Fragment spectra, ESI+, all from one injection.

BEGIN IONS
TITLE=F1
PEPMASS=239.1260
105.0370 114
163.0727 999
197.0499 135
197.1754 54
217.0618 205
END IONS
Ion formula C13H19O4+; adduct and structure open. A better scan would help confirm this. Much of the strong signal is not assigned to this ion. tR 1.6 min.

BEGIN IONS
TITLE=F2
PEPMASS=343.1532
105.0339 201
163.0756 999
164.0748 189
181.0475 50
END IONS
[M+H]+ of C20H22O5; best candidate, uncertain: Di(propylene glycol) dibenzoate, CC(COCC(C)OC(=O)c1ccccc1)OC(=O)c1ccccc1. Class: Benzene and substituted derivatives. A better scan would help confirm this. tR 1.9 min.
Annotated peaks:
  m/z 105.0339 C7H5O+
  m/z 163.0756 C10H11O2+ (loss of C10H12O3)
Possible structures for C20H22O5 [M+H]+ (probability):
  Di(propylene glycol) dibenzoate, CC(COCC(C)OC(=O)c1ccccc1)OC(=O)c1ccccc1 0.54
  2-(2-benzoyloxypropoxy)propyl benzoate, CC(COC(=O)c1ccccc1)OCC(C)OC(=O)c1ccccc1 0.18
  3-(3-benzoyloxypropoxy)propyl benzoate, O=C(OCCCOCCCOC(=O)c1ccccc1)c1ccccc1 0.06
  2-(1-benzoyloxypropan-2-yloxy)propyl benzoate, CC(COC(=O)c1ccccc1)OC(C)COC(=O)c1ccccc1 0.06
  something else 0.16

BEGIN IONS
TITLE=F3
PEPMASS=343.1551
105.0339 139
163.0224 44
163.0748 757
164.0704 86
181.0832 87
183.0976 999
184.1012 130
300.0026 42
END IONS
Ion formula probably C20H23O5+. Much of the strong signal is not assigned to this ion. tR 1.4 min.

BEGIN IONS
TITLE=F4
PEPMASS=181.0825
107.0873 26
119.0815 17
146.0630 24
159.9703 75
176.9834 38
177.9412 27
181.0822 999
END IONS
Ion formula probably C8H14NaO3+. Another ion of the same compound would help confirm this. tR 1.6 min.

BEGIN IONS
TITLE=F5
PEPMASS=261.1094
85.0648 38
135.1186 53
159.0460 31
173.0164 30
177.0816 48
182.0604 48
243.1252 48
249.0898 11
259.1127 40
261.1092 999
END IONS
Ion formula probably C15H17O4+. A better scan would help confirm this. tR 1.5 min.

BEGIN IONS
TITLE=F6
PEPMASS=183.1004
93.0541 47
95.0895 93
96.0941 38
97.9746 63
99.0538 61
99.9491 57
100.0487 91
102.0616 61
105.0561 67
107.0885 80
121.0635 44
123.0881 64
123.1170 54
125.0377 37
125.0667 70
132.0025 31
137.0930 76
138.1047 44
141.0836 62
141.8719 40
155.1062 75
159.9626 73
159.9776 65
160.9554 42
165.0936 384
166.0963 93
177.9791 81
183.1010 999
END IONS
Ion formula C10H15O3+; adduct and structure open. A better scan would help confirm this. tR 2.0 min.

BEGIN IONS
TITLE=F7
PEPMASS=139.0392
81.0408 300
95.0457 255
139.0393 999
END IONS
Ion formula C7H7O3+; adduct and structure open. May be an in-source fragment. tR 2.0 min.

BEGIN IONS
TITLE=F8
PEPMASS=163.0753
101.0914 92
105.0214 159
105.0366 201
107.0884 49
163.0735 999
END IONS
Ion formula C10H11O2+; adduct and structure open. A better scan would help confirm this. tR 1.5 min.

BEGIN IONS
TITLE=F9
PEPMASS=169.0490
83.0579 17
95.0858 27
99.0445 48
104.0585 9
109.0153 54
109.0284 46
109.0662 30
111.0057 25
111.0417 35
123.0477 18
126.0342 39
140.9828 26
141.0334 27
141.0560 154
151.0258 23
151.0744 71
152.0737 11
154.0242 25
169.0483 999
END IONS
Ion C8H9O4+, likely [M+H]+ of C8H8O4; structure open. tR 2.0 min.

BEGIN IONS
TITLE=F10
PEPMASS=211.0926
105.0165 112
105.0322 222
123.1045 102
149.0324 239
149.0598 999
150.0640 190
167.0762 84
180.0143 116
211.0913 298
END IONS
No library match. No confident formula. Low-mass fragments fit 105.0165 C3H5O4+. tR 1.5 min.

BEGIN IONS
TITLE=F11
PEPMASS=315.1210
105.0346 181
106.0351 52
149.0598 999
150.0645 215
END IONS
[M+H]+ of C18H18O5, probably Diethylene glycol dibenzoate, O=C(OCCOCCOC(=O)c1ccccc1)c1ccccc1. A better scan would help confirm this. tR 2.0 min.
Annotated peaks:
  m/z 105.0346 C7H5O+ benzoyl
  m/z 149.0598 C9H9O2+ (piece *CCOC(=O)c1ccccc1)
Possible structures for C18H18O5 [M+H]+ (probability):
  Diethylene glycol dibenzoate, O=C(OCCOCCOC(=O)c1ccccc1)c1ccccc1 0.87
  something else 0.13

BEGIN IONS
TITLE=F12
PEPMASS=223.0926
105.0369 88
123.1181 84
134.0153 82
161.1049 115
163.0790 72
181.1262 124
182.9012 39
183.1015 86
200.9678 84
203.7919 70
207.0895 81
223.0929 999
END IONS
Ion formula probably C10H16NaO4+. A better scan would help confirm this. tR 1.8 min.

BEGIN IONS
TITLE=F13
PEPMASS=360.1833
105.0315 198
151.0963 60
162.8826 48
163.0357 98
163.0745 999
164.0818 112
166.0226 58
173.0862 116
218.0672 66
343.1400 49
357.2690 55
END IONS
Tentatively Di(propylene glycol) dibenzoate, CC(COCC(C)OC(=O)c1ccccc1)OC(=O)c1ccccc1 or a related isomer (C20H22O5, [M+NH4]+). A better scan would help confirm this. tR 1.5 min.
Annotated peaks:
  m/z 151.0963 C6H15O4+
  m/z 163.0745 C10H11O2+ (loss of C10H15NO3)
Possible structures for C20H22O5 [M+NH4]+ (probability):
  Di(propylene glycol) dibenzoate, CC(COCC(C)OC(=O)c1ccccc1)OC(=O)c1ccccc1 0.23
  2-(2-benzoyloxypropoxy)propyl benzoate, CC(COC(=O)c1ccccc1)OCC(C)OC(=O)c1ccccc1 0.08
  2-(1-benzoyloxypropan-2-yloxy)propyl benzoate, CC(COC(=O)c1ccccc1)OC(C)COC(=O)c1ccccc1 0.07
  3-(3-benzoyloxypropoxy)propyl benzoate, O=C(OCCCOCCCOC(=O)c1ccccc1)c1ccccc1 0.06
  something else 0.56

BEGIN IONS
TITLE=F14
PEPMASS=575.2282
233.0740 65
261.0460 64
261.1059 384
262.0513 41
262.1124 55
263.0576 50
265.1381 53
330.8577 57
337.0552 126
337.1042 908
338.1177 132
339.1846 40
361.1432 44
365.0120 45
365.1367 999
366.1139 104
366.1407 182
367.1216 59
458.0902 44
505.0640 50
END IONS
Ion C31H36NaO9+, likely [M+Na]+ of C31H36O9; structure open. A better scan would help confirm this. tR 1.5 min.
Annotated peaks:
  m/z 263.0576 C13H11O6+
  m/z 367.1216 C21H19O6+

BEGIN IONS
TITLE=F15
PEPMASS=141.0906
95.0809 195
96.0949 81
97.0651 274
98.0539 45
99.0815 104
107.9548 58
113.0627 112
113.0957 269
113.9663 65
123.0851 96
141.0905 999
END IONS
Ion formula C8H13O2+; adduct and structure open. A better scan would help confirm this. tR 1.7 min.
Annotated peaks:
  m/z 97.0651 C6H9O+ (loss of C2H4O)
  m/z 99.0815 C6H11O+ (loss of C2H2O)
  m/z 113.0957 C7H13O+ (loss of CO)
  m/z 141.0905 C8H13O2+ (precursor)

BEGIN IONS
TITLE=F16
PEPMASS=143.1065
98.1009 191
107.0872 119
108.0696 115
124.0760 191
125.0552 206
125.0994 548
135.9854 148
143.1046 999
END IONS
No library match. No confident formula. Mass differences fit H2O + NH3 to 108.0696. tR 1.5 min.

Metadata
Source: Homo sapiens
Instrument: maXis
Material: skin swab
Clinical group: deceased
Method: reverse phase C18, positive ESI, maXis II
Treatment: decomposition of donor body outdoors
Extract: 80% methanol
Title: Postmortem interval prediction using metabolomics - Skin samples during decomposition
